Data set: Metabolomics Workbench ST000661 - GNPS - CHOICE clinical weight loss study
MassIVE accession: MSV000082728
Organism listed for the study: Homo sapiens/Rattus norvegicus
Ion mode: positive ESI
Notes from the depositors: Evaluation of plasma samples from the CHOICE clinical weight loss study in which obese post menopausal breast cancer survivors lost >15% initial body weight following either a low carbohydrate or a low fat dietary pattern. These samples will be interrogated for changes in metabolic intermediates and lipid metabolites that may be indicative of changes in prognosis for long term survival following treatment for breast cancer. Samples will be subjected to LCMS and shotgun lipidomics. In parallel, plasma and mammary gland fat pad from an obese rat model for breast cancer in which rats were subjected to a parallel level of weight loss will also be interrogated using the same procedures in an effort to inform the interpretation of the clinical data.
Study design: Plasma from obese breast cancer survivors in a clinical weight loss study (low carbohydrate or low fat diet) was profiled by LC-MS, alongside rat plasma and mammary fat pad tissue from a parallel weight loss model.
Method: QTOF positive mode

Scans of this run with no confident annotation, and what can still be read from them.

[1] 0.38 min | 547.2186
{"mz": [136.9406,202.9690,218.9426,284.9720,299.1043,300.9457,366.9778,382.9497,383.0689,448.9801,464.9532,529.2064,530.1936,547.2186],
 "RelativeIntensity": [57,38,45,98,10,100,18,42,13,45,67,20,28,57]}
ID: Ion formula probably C29H31N4O7+. This scan alone may not settle the call. Much of the strong signal is not assigned to this ion.

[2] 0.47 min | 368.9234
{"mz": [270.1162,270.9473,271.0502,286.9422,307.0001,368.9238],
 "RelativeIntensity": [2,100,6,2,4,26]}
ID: Ion formula probably C12H9ClKO5P2+. (p = 0.50)

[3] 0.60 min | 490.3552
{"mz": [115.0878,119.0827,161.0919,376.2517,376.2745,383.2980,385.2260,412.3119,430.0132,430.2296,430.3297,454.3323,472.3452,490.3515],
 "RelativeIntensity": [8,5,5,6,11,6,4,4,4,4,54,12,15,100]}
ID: Neutral losses: H2O to 472.3452. Low-mass fragments fit 161.0919 C6H13N2O3+.

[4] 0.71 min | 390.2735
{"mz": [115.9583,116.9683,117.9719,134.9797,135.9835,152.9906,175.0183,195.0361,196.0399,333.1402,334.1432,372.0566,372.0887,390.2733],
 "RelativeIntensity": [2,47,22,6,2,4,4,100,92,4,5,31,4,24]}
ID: Ion formula probably C22H36N3O3+. This ion alone may not settle the call. Much of the strong signal is not assigned to this ion.

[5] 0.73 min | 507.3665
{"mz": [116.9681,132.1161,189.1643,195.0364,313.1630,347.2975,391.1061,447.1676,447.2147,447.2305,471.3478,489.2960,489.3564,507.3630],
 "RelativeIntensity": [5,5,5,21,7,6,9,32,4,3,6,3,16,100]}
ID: Neutral losses: H2O to 489.3564, 2 H2O to 471.3478.

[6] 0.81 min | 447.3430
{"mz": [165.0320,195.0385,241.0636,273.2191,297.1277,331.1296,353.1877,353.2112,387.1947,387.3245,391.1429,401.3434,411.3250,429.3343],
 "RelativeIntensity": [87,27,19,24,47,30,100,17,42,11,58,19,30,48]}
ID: Neutral losses: H2O to 429.3343, 2 H2O to 411.3250, C2H4O2 to 387.3245.

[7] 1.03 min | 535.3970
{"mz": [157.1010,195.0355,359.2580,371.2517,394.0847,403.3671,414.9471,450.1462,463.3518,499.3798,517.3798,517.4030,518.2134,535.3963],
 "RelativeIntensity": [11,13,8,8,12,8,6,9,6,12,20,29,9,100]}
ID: Neutral losses: 2 H2O to 499.3798. Low-mass fragments fit 157.1010 C12H13+.

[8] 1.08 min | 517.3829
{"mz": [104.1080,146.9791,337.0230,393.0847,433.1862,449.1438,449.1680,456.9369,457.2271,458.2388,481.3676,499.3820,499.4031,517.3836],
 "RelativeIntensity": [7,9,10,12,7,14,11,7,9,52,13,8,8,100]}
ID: Low-mass fragments fit 104.1080 C5H14NO+.

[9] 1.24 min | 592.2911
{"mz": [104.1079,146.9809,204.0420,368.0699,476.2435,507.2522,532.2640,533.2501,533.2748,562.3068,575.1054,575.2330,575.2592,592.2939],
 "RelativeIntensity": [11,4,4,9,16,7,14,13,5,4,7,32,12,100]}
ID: Low-mass fragments fit 104.1079 C5H14NO+. Possible markers: 104.1079 (choline).

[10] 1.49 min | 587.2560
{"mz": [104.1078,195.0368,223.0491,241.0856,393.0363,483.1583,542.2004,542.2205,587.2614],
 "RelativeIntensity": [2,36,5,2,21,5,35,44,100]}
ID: Neutral losses: C2H7N to 542.2004. Low-mass fragments fit 104.1078 C5H14NO+.

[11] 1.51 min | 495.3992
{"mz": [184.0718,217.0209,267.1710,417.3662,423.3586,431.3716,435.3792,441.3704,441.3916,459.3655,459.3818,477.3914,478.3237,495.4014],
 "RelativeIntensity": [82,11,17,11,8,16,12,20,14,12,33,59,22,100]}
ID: Neutral losses: H2O to 477.3914, 2 H2O to 459.3818, 3 H2O to 441.3704, C2H4O2 to 435.3792.

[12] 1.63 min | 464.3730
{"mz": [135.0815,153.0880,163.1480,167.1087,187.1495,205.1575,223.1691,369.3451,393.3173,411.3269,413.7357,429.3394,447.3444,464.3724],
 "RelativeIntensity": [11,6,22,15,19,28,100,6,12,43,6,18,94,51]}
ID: Ion C28H50NO4+, likely [M+NH4]+ of C28H46O4; structure open. (p = 0.76).
Peak formulas, by exact mass: 464.3724: precursor; 429.3394: C28H45O3+ (loss of H2O + NH3); 411.3269: C28H43O2+ (loss of 2 H2O + NH3); 393.3173: C28H41O+ (loss of H9NO3); 223.1691: C14H23O2+; 187.1495: C14H19+; 163.1480: C12H19+; 135.0815: C9H11O+

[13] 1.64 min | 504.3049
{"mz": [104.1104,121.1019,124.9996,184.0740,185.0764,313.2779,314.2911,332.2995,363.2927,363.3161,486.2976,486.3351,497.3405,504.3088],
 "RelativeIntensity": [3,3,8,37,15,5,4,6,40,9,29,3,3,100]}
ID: Ion formula probably C25H47NO7P+. This scan alone may not settle the call. (p = 0.72).
Peak formulas, by exact mass: 504.3088: precursor; 486.2976: C25H45NO6P+ (loss of H2O); 313.2779: C22H35N+•; 184.0740: C5H15NO4P+; 124.9996: C2H6O4P+; 121.1019: C9H13+

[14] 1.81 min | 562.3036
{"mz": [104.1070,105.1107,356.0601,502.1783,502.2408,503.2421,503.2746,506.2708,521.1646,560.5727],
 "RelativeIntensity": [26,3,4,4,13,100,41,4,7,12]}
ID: Ion formula probably C26H52KNO7P+. What was isolated is the M+2 isotope of that ion. (p = 0.51)

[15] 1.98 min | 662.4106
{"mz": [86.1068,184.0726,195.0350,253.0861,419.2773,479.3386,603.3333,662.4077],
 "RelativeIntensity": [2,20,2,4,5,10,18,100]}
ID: Ranked ion formulas (unconfirmed): C35H62NNaO7P+ 0.19.

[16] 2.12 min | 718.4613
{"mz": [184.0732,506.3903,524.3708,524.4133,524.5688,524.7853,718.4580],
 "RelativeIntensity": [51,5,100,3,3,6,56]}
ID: Ranked ion formulas (unconfirmed): C37H69NO10P+ 0.24.

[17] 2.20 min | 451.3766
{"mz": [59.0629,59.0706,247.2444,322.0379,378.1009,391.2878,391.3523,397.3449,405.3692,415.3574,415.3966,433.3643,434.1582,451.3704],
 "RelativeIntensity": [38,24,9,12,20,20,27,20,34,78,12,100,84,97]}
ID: Neutral losses: 2 H2O to 415.3574, 3 H2O to 397.3449.

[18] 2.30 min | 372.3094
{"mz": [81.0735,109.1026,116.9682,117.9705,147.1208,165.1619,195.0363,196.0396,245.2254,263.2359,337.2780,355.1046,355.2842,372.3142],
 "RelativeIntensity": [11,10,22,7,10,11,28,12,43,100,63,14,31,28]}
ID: Ion formula probably C21H42NO4+. This scan alone may not settle the call. (p = 0.77).
Peak formulas, by exact mass: 372.3142: precursor; 355.2842: C21H39O4+ (loss of NH3); 263.2359: C18H31O+ (loss of C3H11NO3); 245.2254: C18H29+ (loss of C3H13NO4)

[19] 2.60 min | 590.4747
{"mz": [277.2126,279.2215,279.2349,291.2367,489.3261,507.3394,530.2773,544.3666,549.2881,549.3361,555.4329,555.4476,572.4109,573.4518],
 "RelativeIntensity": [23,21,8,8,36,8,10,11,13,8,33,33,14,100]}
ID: Ion formula probably C36H64NO5+.

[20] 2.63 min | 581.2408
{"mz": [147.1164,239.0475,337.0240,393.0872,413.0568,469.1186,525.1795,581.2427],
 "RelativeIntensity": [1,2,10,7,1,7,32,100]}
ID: Neutral losses: C4H8 to 525.1795. Ranked ion formulas (unconfirmed): C23H42NaO15+ 0.19. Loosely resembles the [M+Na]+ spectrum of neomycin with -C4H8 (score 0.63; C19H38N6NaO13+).

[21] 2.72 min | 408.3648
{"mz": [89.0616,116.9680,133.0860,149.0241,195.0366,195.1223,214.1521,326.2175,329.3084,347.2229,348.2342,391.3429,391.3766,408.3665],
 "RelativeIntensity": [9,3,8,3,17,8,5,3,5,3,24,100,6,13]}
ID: Tentatively 2-[2-[2-(2-tetradecoxyethoxy)ethoxy]ethoxy]ethanol, CCCCCCCCCCCCCCOCCOCCOCCOCCO or a related isomer (C22H46O5, [M+NH4]+). Likely class: Organooxygen compounds. (p = 0.58).
Peak formulas, by exact mass: 408.3665: precursor; 391.3429: C22H47O5+ (loss of NH3); 195.1223: C8H19O5+
Candidates for C22H46O5 [M+NH4]+, with the chance of each: 2-[2-[2-(2-tetradecoxyethoxy)ethoxy]ethoxy]ethanol, CCCCCCCCCCCCCCOCCOCCOCCOCCO (58%); other (42%)

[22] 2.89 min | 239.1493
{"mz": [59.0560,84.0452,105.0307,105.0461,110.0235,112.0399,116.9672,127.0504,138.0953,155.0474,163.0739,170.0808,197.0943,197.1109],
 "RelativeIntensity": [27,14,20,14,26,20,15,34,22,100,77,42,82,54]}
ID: Low-mass fragments fit 127.0504 C5H7N2O2+, 112.0399 C5H6NO2+, 110.0235 C5H4NO2+, 84.0452 C4H6NO+.

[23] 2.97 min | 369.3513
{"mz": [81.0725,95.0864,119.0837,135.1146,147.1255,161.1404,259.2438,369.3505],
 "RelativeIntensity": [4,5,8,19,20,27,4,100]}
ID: Composition C27H45+; not identified further. This scan alone may not settle the call.

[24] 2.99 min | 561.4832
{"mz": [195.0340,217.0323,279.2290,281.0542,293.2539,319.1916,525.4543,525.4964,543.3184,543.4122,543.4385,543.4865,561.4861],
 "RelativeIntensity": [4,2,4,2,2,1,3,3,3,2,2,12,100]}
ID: Ion formula probably C36H65O4+. This scan alone may not settle the call.

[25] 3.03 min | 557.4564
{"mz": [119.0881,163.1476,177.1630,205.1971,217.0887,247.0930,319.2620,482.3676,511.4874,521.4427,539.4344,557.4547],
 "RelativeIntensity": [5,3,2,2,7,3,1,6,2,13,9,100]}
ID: Ion formula probably C36H61O4+.

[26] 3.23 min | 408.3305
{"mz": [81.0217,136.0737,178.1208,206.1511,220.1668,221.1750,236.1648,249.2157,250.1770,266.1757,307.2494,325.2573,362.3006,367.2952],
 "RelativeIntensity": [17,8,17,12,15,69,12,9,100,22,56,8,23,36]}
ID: Ranked ion formulas (unconfirmed): C21H46NO6+ 0.22.

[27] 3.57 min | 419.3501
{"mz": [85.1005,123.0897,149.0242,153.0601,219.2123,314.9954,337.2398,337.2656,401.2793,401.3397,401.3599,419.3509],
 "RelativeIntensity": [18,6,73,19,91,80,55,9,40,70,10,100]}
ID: Neutral losses: H2O to 401.3397. Low-mass fragments fit 85.1005 C6H13+.

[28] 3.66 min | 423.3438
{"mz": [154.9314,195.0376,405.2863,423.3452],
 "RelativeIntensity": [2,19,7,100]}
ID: Ion formula probably C26H47O4+. This scan alone may not settle the call.

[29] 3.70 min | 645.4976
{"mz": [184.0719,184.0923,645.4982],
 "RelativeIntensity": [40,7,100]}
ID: Ion formula probably C35H70N2O6P+. This scan alone may not settle the call.
